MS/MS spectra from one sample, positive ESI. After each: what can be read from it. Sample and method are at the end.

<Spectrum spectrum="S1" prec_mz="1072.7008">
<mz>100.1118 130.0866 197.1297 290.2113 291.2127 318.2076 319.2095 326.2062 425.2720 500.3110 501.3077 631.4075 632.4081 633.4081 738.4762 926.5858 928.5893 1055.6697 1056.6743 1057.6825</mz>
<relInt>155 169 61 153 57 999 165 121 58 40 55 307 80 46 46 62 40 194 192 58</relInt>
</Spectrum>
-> Mass differences fit NH3 to 1055.6697. By mass alone: 130.0866 C6H12NO2+, 100.1118 C6H14N+. No confident formula. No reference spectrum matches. It comes off at 4.7 min.

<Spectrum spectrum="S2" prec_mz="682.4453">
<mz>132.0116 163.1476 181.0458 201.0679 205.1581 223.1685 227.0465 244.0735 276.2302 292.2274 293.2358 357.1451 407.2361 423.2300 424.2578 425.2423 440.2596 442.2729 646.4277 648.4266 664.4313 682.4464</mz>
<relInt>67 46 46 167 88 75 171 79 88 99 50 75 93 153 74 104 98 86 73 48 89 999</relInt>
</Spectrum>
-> Mass differences fit H2O to 664.4313. By mass alone: 163.1476 C12H19+. No confident formula. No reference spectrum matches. It comes off at 4.8 min.

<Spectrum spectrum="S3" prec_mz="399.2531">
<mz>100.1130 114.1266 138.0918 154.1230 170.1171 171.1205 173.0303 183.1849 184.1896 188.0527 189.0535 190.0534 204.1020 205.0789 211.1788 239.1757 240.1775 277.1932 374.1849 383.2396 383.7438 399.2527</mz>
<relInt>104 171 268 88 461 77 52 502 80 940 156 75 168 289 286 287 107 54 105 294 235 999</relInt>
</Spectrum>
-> By mass alone: 154.1230 C9H16NO+, 138.0918 C8H12NO+, 114.1266 C7H16N+, 100.1130 C6H14N+. No confident formula. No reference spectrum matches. It comes off at 4.9 min.

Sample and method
Species: Cyanobacteria
Instrument: maXis
Data set: Cyanobacteria Plate 32 33 34
